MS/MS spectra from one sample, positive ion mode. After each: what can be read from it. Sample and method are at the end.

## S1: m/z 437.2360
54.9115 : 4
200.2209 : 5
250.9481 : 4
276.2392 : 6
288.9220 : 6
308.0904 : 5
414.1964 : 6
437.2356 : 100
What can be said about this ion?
Ion formula C18H38NaO10+; adduct and structure open. Another ion of the same compound would help confirm this. CE 20.

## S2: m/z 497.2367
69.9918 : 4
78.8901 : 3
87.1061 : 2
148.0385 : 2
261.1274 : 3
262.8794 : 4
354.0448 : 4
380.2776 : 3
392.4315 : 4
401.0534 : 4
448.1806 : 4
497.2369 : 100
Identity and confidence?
Tentative composition C20H42KO11+. Another ion of the same compound would help confirm this. CE 20.

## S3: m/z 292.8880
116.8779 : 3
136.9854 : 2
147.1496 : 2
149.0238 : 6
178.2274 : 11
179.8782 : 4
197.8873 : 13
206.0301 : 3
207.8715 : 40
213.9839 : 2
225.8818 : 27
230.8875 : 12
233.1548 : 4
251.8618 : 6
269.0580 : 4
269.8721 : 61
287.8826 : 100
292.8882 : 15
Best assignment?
Reads as inorganic or metal-containing ion. CE 20.

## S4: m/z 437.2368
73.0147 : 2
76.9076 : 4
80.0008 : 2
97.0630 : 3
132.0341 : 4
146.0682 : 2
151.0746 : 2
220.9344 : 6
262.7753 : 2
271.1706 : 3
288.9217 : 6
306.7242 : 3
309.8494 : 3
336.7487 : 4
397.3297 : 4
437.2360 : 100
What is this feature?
Ion formula C18H38NaO10+; adduct and structure open. Another ion of the same compound would help confirm this. CE 20.

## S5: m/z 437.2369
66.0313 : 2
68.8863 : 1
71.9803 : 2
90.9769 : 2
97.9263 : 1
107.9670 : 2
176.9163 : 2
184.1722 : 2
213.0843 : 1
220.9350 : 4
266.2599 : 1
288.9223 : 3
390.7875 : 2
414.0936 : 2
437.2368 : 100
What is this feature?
Ion formula C18H38NaO10+; adduct and structure open. Another ion of the same compound would help confirm this. CE 20.

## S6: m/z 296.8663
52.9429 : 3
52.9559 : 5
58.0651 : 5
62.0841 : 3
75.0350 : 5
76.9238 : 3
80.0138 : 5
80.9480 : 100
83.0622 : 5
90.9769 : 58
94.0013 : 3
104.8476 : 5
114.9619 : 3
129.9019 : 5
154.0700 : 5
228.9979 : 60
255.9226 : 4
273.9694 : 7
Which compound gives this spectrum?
Reads as inorganic or metal-containing ion. CE 20.

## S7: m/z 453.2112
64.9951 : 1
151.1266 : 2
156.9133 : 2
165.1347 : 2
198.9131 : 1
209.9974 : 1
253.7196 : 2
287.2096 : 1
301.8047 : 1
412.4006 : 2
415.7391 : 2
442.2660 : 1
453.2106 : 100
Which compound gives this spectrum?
Tentative composition C18H38KO10+. Another ion of the same compound would help confirm this. CE 20.

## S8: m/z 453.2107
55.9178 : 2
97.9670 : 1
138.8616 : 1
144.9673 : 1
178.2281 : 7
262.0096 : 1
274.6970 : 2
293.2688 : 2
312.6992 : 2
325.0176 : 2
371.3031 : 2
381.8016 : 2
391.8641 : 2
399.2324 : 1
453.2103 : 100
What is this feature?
Ion formula C18H38KO10+; adduct and structure open. Another ion of the same compound would help confirm this. CE 20.

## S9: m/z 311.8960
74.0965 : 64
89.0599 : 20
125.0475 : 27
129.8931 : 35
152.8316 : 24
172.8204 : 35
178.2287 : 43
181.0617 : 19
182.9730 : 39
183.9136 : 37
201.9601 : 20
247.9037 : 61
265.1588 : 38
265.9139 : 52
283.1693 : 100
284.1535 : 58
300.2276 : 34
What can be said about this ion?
By mass alone: 89.0599 C4H9O2+, 74.0965 C4H12N+. Commonly read as 89.0599 (polyethylene glycol unit), though other structures fit. CE 20.

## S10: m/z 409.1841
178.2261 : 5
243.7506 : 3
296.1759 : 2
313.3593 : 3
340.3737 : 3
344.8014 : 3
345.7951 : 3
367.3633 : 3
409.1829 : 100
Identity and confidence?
Ion formula C16H34KO9+; adduct and structure open. Another ion of the same compound would help confirm this. CE 20.

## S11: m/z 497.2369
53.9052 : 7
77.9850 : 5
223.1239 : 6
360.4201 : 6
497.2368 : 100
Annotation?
Tentative composition C20H42KO11+. Another ion of the same compound would help confirm this. CE 20.

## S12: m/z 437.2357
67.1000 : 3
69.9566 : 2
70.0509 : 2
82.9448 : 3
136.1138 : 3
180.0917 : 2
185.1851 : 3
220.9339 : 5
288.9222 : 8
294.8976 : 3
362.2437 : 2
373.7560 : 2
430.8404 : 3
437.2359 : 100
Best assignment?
Ion formula C18H38NaO10+; adduct and structure open. Another ion of the same compound would help confirm this. CE 20.

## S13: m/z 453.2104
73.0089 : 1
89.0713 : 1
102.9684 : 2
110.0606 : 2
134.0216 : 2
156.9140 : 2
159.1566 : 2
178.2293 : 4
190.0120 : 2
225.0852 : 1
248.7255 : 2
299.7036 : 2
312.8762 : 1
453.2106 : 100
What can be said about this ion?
Ion formula C18H38KO10+; adduct and structure open. Another ion of the same compound would help confirm this. CE 20.

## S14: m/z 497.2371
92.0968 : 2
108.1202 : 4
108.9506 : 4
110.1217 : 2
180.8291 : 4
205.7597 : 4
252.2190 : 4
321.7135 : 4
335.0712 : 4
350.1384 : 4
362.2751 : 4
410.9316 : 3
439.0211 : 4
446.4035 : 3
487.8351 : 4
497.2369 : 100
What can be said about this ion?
Tentative composition C20H42KO11+. Another ion of the same compound would help confirm this. CE 20.

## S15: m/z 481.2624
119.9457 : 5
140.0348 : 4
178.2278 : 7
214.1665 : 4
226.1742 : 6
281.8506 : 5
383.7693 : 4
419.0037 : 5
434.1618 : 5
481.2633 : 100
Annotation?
Tentative composition C20H42NaO11+. Another ion of the same compound would help confirm this. CE 20.

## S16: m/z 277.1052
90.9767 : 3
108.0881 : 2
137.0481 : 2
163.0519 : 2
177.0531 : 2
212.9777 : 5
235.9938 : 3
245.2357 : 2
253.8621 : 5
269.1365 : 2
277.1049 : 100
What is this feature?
Ion formula C10H22KO6+; adduct and structure open. Another ion of the same compound would help confirm this. CE 20.

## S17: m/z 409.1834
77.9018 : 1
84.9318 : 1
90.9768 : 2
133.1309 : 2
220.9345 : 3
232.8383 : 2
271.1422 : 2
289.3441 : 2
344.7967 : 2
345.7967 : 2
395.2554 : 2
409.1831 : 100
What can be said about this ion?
Tentative composition C16H34KO9+. Another ion of the same compound would help confirm this. CE 20.

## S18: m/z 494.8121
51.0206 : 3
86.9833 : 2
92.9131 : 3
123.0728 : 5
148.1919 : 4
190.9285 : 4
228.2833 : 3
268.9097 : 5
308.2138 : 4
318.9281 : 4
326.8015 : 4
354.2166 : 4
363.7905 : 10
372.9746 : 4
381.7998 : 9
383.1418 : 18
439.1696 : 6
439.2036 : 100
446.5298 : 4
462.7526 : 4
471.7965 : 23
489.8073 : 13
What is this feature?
Reads as inorganic or metal-containing ion. A better scan would help confirm this. CE 20.

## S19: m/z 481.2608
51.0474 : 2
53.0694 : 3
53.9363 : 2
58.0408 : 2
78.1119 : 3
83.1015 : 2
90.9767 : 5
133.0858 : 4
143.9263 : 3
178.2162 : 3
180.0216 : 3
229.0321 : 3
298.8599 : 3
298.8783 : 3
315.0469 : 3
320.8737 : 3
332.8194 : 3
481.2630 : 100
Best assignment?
Tentative composition C20H42NaO11+. Another ion of the same compound would help confirm this. CE 20.

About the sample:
Organism listed for the study: Homo sapiens
Study: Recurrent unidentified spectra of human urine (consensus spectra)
